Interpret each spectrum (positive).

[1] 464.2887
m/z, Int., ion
77.042, 0.03, 
89.063, 0.14, 
91.055, 0.03, 
93.072, 0.09, C7H9+
103.056, 0.05, C8H7+
119.087, 0.05, C9H11+
121.067, 1.00, C8H9O+
122.070, 0.13, 
133.089, 0.24, C6H13O3+
147.084, 0.09, 
165.093, 0.42, C10H13O2+
166.095, 0.04, 
177.112, 0.04, 
209.119, 0.07, C12H17O3+
447.264, 0.03, 
Tentatively OCCOCCOCCOCCOCCOCCOCCOCCOc1ccccc1 (C22H38O9, [M+NH4]+). Class: Phenol ethers. Elutes at 263 s.
Structure candidates for C22H38O9 [M+NH4]+, most likely first: OCCOCCOCCOCCOCCOCCOCCOCCOc1ccccc1: 0.67; not listed: 0.33

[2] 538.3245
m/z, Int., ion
120.081, 0.05, C8H10N+
134.099, 0.09, C9H12N+
144.103, 1.00, C7H14NO2+ from *C(NC(=O)OC)C(C)(C)C
145.101, 0.05, C11H13+
146.098, 0.25, C10H12N+
161.110, 0.07, C10H13N2+
162.112, 0.10, 
179.115, 0.09, C5H15N4O3+
196.146, 0.25, C10H18N3O+
335.200, 0.48, 
336.200, 0.11, 
349.227, 0.11, 
367.232, 0.66, 
368.232, 0.15, C17H30N5O4+
481.210, 0.04, 
520.314, 0.11, C26H42N5O6+
521.315, 0.06, 
538.328, 0.12, C26H44N5O7+ (precursor)
Likely COC(=O)NC(C(=O)NNCC(O)C(Cc1ccccc1)NC(=O)C(NC(=O)OC)C(C)(C)C)C(C)(C)C (C26H43N5O7, [M+H]+). Class: Carboxylic acids and derivatives. Elutes at 288 s.
Structure candidates for C26H43N5O7 [M+H]+, most likely first: COC(=O)NC(C(=O)NNCC(O)C(Cc1ccccc1)NC(=O)C(NC(=O)OC)C(C)(C)C)C(C)(C)C: 0.75; not listed: 0.25

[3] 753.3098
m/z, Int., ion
98.008, 0.08, C4H4NS+
155.029, 0.17, C6H7N2OS+
172.044, 0.10, C7H10NO2S+
185.076, 0.05, C8H13N2OS+
203.086, 0.48, 
204.088, 0.04, 
229.065, 0.47, 
230.068, 0.05, 
250.159, 0.06, 
300.138, 1.00, 
301.141, 0.17, 
302.137, 0.07, 
328.134, 0.49, 
329.136, 0.10, 
365.169, 0.04, 
382.196, 0.05, 
426.184, 0.28, 
427.190, 0.07, 
Tentatively CC(C)C(NC(=O)N(C)Cc1csc(C(C)(O)CO)n1)C(=O)NC(Cc1ccccc1)CC(O)C(Cc1ccccc1)NC(=O)OCc1cncs1 (C37H48N6O7S2, [M+H]+). Class: Carboxylic acids and derivatives. Elutes at 296 s.
Structure candidates for C37H48N6O7S2 [M+H]+, most likely first: CC(C)C(NC(=O)N(C)Cc1csc(C(C)(O)CO)n1)C(=O)NC(Cc1ccccc1)CC(O)C(Cc1ccccc1)NC(=O)OCc1cncs1: 0.63; CC(C)C(NC(=O)N(C)Cc1csc(C(C)(C)OO)n1)C(=O)NC(Cc1ccccc1)CC(O)C(Cc1ccccc1)NC(=O)OCc1cncs1: 0.08; not listed: 0.29

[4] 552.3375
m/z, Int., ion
89.060, 0.14, C4H9O2+ from *CCOCCO
91.056, 0.03, 
93.071, 0.09, C7H9+
119.053, 0.04, 
120.083, 0.03, 
121.066, 1.00, C8H9O+ from *CCOc1ccccc1
122.069, 0.10, 
133.087, 0.27, C6H13O3+ from *CCOCCOCCO
135.083, 0.04, 
147.082, 0.11, C10H11O+
165.093, 0.63, C10H13O2+ from *CCOCCOc1ccccc1
166.095, 0.04, 
167.108, 0.03, 
177.113, 0.11, C8H17O4+ from *CCOCCOCCOCCO
209.117, 0.19, C12H17O3+ from *CCOCCOCCOc1ccccc1
221.137, 0.03, 
535.310, 0.09, 
536.311, 0.04, 
Likely OCCOCCOCCOCCOCCOCCOCCOCCOCCOCCOc1ccccc1 (C26H46O11, [M+NH4]+). Class: Phenol ethers. Elutes at 270 s.
Structure candidates for C26H46O11 [M+NH4]+, most likely first: OCCOCCOCCOCCOCCOCCOCCOCCOCCOCCOc1ccccc1: 0.73; not listed: 0.27

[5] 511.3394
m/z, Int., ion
73.031, 0.05, 
80.058, 0.05, 
87.048, 0.06, 
89.063, 0.83, 
102.072, 0.09, 
120.085, 0.04, 
124.085, 0.12, 
129.107, 0.04, 
131.075, 0.05, 
133.090, 1.00, 
134.094, 0.06, 
144.081, 0.30, C10H10N+
155.105, 0.08, 
166.095, 0.16, 
175.102, 0.04, 
177.117, 0.65, 
188.109, 0.06, C12H14NO+
221.145, 0.15, 
Best ion formula, uncertain: C34H43N2O2+. Another ion of the same compound would help confirm this. Elutes at 239 s.

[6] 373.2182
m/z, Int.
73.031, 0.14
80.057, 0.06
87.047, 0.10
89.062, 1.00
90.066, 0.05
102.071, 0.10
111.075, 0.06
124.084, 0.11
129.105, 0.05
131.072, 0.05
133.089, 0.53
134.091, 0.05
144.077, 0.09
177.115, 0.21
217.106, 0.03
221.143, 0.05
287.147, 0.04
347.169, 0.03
Reads as magnesium adduct ion (MgC17H35NO4S+). Elutes at 218 s.

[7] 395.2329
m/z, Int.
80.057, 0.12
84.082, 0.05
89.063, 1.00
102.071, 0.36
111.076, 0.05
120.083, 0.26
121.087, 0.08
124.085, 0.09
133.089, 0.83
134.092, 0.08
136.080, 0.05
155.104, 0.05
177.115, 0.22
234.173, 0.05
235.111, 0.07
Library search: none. No formula scored well. By mass alone: 120.083 C8H10N+, 84.082 C5H10N+. Possible markers: 120.083 (phenylalanine immonium). Elutes at 224 s.

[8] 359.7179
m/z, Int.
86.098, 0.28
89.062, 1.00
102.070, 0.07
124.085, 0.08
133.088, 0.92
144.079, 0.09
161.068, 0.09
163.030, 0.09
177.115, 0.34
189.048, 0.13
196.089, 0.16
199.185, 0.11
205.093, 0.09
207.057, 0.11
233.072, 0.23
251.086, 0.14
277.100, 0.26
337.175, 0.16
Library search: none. No formula scored well. By mass alone: 89.062 C4H9O2+, 86.098 C5H12N+. Possible markers: 89.062 (polyethylene glycol unit), 86.098 (leucine or isoleucine immonium). Elutes at 215 s.

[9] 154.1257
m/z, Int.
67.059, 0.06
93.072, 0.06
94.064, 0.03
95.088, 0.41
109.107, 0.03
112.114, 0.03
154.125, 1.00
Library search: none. No formula scored well. By mass alone: 112.114 C7H14N+, 95.088 C7H11+, 93.072 C7H9+. Elutes at 217 s.

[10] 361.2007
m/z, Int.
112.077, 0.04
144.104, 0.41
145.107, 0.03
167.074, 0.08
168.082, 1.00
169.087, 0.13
Best ion formula, uncertain: C19H30NaO5+. Another ion of the same compound would help confirm this. Some main peaks are unassigned, so the spectrum may be mixed. Elutes at 276 s.

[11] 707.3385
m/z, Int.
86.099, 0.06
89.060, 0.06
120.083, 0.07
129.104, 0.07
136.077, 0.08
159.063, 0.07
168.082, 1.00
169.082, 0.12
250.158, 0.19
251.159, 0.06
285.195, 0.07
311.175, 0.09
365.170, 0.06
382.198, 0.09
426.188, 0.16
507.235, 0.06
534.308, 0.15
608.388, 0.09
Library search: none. No formula scored well. By mass alone: 89.060 C4H9O2+, 86.099 C5H12N+. Elutes at 300 s.

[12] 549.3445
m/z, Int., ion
227.157, 0.02, 
299.177, 0.50, 
300.184, 1.00, 
301.188, 0.23, 
302.193, 0.02, 
424.260, 0.11, C25H34N3O3+
425.268, 0.19, C27H37O4+
426.273, 0.06, 
549.345, 0.28, C32H45N4O4+ (precursor)
Ion C32H45N4O4+, likely [M+H]+ of C32H44N4O4; structure open. Class: Tetrapyrroles and derivatives. This scan alone may not settle the call. Elutes at 274 s.

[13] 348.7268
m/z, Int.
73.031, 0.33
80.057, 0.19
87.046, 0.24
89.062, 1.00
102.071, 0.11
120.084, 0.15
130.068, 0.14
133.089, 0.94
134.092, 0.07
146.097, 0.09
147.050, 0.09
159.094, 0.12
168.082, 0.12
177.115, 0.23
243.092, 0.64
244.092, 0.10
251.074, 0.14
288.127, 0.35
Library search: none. No formula scored well. By mass alone: 89.062 C4H9O2+, 87.046 C4H7O2+, 73.031 C3H5O2+. Possible markers: 89.062 (polyethylene glycol unit). Elutes at 215 s.

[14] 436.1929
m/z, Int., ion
97.030, 0.06, 
261.095, 0.12, 
262.102, 0.08, 
274.105, 0.12, C19H13FN+
275.108, 0.06, 
276.120, 0.07, C19H15FN+
288.118, 0.03, 
290.135, 0.41, C20H17FN+
291.139, 0.09, 
302.136, 0.03, C21H17FN+
316.151, 0.04, C22H19FN+
318.131, 0.26, 
319.135, 0.07, 
334.161, 0.06, 
362.155, 0.16, 
363.163, 0.04, C23H23O4+
400.173, 0.03, C26H23FNO2+
436.192, 1.00, C26H27FNO4+ (precursor)
Best ion formula, uncertain: C26H27FNO4+. Class: Quinolines and derivatives. Elutes at 284 s.
Structure candidates for C26H26FNO4 [M+H]+, most likely first: COC(=O)CC(O)CC(O)C=Cc1c(C2CC2)nc2ccccc2c1-c1ccc(F)cc1: 0.31; CC(C(=O)O)C(O)CC(O)C=Cc1c(C2CC2)nc2ccccc2c1-c1ccc(F)cc1: 0.06; COC(=O)CC(O)CC(=O)C=Cc1c(C(C)C)nc2ccccc2c1-c1ccc(F)cc1 (in silico): 0.04; not listed: 0.59

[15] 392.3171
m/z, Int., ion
107.087, 0.21, C8H11+
109.103, 0.22, C8H13+
121.103, 0.17, C9H13+
133.103, 0.21, C10H13+
135.118, 0.23, C10H15+
147.118, 0.25, C11H15+
149.134, 0.21, C11H17+
161.133, 0.28, C12H17+
163.150, 0.15, C12H19+
175.149, 0.20, C13H19+
201.165, 0.19, C15H21+
215.181, 0.27, C16H23+
221.154, 0.12, C14H21O2+
247.171, 0.28, C16H23O2+
261.188, 0.17, C17H25O2+
357.279, 1.00, C24H37O2+
358.283, 0.22, 
374.306, 0.43, C24H40NO2+
[M+H]+ of C24H41NO3; a weak lead is CC(CCC(=O)O)C1CCC2C3C(O)CC4CC(N)CCC4(C)C3CCC12C or something close to it. Class: Steroids and steroid derivatives. Elutes at 289 s.
Structure candidates for C24H41NO3 [M+H]+, most likely first: CC(CCC(=O)O)C1CCC2C3C(O)CC4CC(N)CCC4(C)C3CCC12C: 0.12; CC(CCC(=O)O)C1CCC2C3CCC4CC(N)CCC4(C)C3CC(O)C12C: 0.08; not listed: 0.80

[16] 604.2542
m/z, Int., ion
86.099, 0.08, 
129.102, 0.06, C6H13N2O+
301.155, 0.24, 
302.151, 0.07, 
520.247, 0.06, C28H34N5O3S+
529.203, 0.05, 
547.234, 0.10, 
560.278, 0.07, 
573.214, 0.16, C29H34N4NaO5S+
574.209, 0.05, C28H33N5NaO5S+
604.260, 1.00, C30H39N5NaO5S+ (precursor)
Tentatively CNC(=O)NC(C(=O)NC(Cc1ccccc1)CC(O)C(Cc1ccccc1)NC(=O)OCc1cncs1)C(C)C (C30H39N5O5S, [M+Na]+). Class: Carboxylic acids and derivatives. Another ion of the same compound would help confirm this. Elutes at 293 s.

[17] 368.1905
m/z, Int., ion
96.046, 0.02, 
104.037, 0.03, 
112.077, 0.03, 
120.083, 0.05, 
128.072, 0.08, C6H10NO2+
129.072, 0.03, 
130.088, 0.06, C6H12NO2+
143.076, 0.02, 
144.104, 0.11, C7H14NO2+
156.077, 0.02, 
167.074, 0.06, C6H15O3S+
168.082, 1.00, C12H10N+
169.059, 0.02, 
169.088, 0.21, 
170.096, 0.04, 
174.078, 0.09, C7H12NO4+
195.091, 0.02, 
Best ion formula, uncertain: C19H30NO4S+. This scan alone may not settle the call. Elutes at 279 s.

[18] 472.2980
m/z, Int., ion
73.032, 0.19, 
80.058, 0.21, 
86.101, 0.07, 
87.048, 0.08, 
89.063, 0.83, 
90.066, 0.06, 
102.071, 0.31, 
120.082, 0.06, C8H10N+
124.084, 0.25, 
131.075, 0.07, 
133.090, 1.00, 
134.093, 0.07, 
155.104, 0.09, 
166.091, 0.05, 
177.117, 0.24, 
345.187, 0.20, 
346.193, 0.09, 
470.276, 0.07, 
Best ion formula, uncertain: C25H38N5O4+. Another ion of the same compound would help confirm this. Elutes at 236 s.

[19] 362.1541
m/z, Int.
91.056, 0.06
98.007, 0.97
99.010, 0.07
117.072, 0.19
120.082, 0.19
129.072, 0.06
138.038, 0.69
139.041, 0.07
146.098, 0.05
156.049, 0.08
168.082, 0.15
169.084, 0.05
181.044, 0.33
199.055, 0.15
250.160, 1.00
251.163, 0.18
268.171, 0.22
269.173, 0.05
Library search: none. Formula candidates: C18H24N3O3S+, score 0.51. The first would be C18H23N3O3S as [M+H]+. Under C18H24N3O3S+: main product ions: 181.044 C8H9N2OS+, 156.049 C7H10NOS+, 146.098 C10H12N+, 138.038 C7H8NS+, 129.072 C10H9+, 120.082 C8H10N+, 117.072 C9H9+, 98.007 C4H4NS+, 91.056 C7H7+. Elutes at 302 s.

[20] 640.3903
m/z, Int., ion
89.062, 0.25, 
93.073, 0.05, 
121.066, 1.00, C8H9O+ from *CCOc1ccccc1
122.069, 0.08, 
129.104, 0.04, 
133.087, 0.46, C6H13O3+ from *CCOCCOCCO
134.091, 0.05, 
147.083, 0.11, C10H11O+
165.092, 0.70, C10H13O2+ from *CCOCCOc1ccccc1
166.097, 0.09, 
177.114, 0.20, C8H17O4+ from *CCOCCOCCOCCO
186.125, 0.04, 
209.118, 0.23, C12H17O3+ from *CCOCCOCCOc1ccccc1
210.121, 0.04, 
221.142, 0.05, C10H21O5+ from *CCOCCOCCOCCOCCO
623.362, 0.09, 
624.369, 0.05, C29H54NO13+
640.394, 0.05, C30H58NO13+ (precursor)
Likely OCCOCCOCCOCCOCCOCCOCCOCCOCCOCCOCCOCCOc1ccccc1 (C30H54O13, [M+NH4]+). Class: Phenol ethers. Elutes at 277 s.
Structure candidates for C30H54O13 [M+NH4]+, most likely first: OCCOCCOCCOCCOCCOCCOCCOCCOCCOCCOCCOCCOc1ccccc1: 0.73; not listed: 0.27

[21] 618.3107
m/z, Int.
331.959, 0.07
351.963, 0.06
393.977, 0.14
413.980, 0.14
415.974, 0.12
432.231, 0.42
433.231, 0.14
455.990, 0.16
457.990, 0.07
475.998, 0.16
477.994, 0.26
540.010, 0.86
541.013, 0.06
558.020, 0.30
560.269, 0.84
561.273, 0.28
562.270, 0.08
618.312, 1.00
Ion C32H45N5NaO4S+, likely [M+Na]+ of C32H45N5O4S; structure open. Elutes at 264 s.

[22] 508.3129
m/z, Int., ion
89.061, 0.23, C4H9O2+ from *CCOCCO
91.057, 0.04, 
93.072, 0.10, C7H9+
119.051, 0.04, 
119.085, 0.03, 
121.066, 1.00, C8H9O+ from *CCOc1ccccc1
122.070, 0.07, 
133.087, 0.36, C6H13O3+ from *CCOCCOCCO
147.082, 0.10, C10H11O+
149.099, 0.03, 
165.093, 0.50, C10H13O2+ from *CCOCCOc1ccccc1
166.096, 0.05, 
177.115, 0.09, C8H17O4+ from *CCOCCOCCOCCO
209.119, 0.17, C12H17O3+ from *CCOCCOCCOc1ccccc1
474.239, 0.04, 
491.286, 0.07, C24H43O10+
505.280, 0.06, 
506.289, 0.05, 
Likely OCCOCCOCCOCCOCCOCCOCCOCCOCCOc1ccccc1 (C24H42O10, [M+NH4]+). Class: Phenol ethers. Elutes at 267 s.
Structure candidates for C24H42O10 [M+NH4]+, most likely first: OCCOCCOCCOCCOCCOCCOCCOCCOCCOc1ccccc1: 0.75; not listed: 0.25

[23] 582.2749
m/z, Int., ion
98.007, 0.39, C4H4NS+
120.082, 0.11, C8H10N+
129.103, 0.14, C6H13N2O+
169.081, 0.29, C8H13N2S+
217.082, 0.08, 
250.160, 1.00, 
251.163, 0.18, 
268.172, 0.28, 
285.196, 0.09, 
311.177, 0.26, 
347.158, 0.22, 
365.169, 0.25, 
366.172, 0.07, 
382.196, 0.16, 
426.185, 0.45, 
427.190, 0.12, 
481.264, 0.15, 
507.243, 0.07, C28H35N4O3S+
Tentatively CNC(=O)NC(C(=O)NC(Cc1ccccc1)CC(O)C(Cc1ccccc1)NC(=O)OCc1cncs1)C(C)C (C30H39N5O5S, [M+H]+). Class: Carboxylic acids and derivatives. Elutes at 292 s.
Structure candidates for C30H39N5O5S [M+H]+, most likely first: CNC(=O)NC(C(=O)NC(Cc1ccccc1)CC(O)C(Cc1ccccc1)NC(=O)OCc1cncs1)C(C)C: 0.65; not listed: 0.35

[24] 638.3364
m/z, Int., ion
120.082, 0.24, C8H10N+
155.028, 0.43, C6H7N2OS+
156.049, 0.09, C7H10NOS+
169.082, 0.12, 
187.092, 0.36, C8H15N2OS+
195.061, 0.08, C9H11N2OS+
213.071, 0.44, 
214.074, 0.09, 
250.160, 0.40, 
266.134, 0.20, 
284.145, 1.00, 
285.145, 0.13, 
292.172, 0.11, 
294.129, 0.09, 
309.198, 0.34, 
312.138, 0.31, 
327.208, 0.17, 
434.246, 0.14, 
Ion C34H48N5O5S+, likely [M+H]+ of C34H47N5O5S; structure open. Class: Carboxylic acids and derivatives. Elutes at 296 s.
Structure candidates for C34H47N5O5S [M+H]+, most likely first: CC(=O)NC(Cc1ccccc1)C(O)CC(Cc1ccccc1)NC(=O)C(NC(=O)N(C)Cc1csc(C(C)(C)O)n1)C(C)C (in silico): 0.12; CC(=O)NC(Cc1ccccc1)CC(O)C(Cc1ccccc1)NC(=O)C(NC(=O)N(C)Cc1csc(C(C)(C)O)n1)C(C)C (in silico): 0.04; not listed: 0.84

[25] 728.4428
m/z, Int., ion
89.061, 0.09, C4H9O2+
121.066, 1.00, C8H9O+
131.070, 0.07, C6H11O3+
133.087, 0.42, C6H13O3+
147.082, 0.07, C10H11O+
155.028, 0.07, 
165.092, 0.57, C10H13O2+
166.098, 0.08, 
168.082, 0.10, C12H10N+
169.090, 0.09, 
177.114, 0.23, C8H17O4+
187.088, 0.09, 
209.118, 0.12, C12H17O3+
284.141, 0.18, 
312.137, 0.19, 
416.203, 0.09, 
711.422, 0.09, C34H63O15+
728.442, 0.25, C34H66NO15+ (precursor)
Tentatively OCCOCCOCCOCCOCCOCCOCCOCCOCCOCCOCCOCCOCCOCCOc1ccccc1 (C34H62O15, [M+NH4]+). Class: Phenol ethers. Elutes at 283 s.
Structure candidates for C34H62O15 [M+NH4]+, most likely first: OCCOCCOCCOCCOCCOCCOCCOCCOCCOCCOCCOCCOCCOCCOc1ccccc1: 0.64; not listed: 0.36

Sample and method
Organism: Homo sapiens
Mass spectrometer: maXis
Preparation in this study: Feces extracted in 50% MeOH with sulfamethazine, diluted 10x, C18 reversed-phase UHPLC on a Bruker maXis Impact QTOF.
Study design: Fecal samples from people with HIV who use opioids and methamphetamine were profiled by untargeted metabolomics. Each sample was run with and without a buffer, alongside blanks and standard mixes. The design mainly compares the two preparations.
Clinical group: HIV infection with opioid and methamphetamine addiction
Treatment: with buffer
Material: feces
Method: C18 RP-UHPLC, Bruker maXis Impact
Extract: 50% methanol
Dataset: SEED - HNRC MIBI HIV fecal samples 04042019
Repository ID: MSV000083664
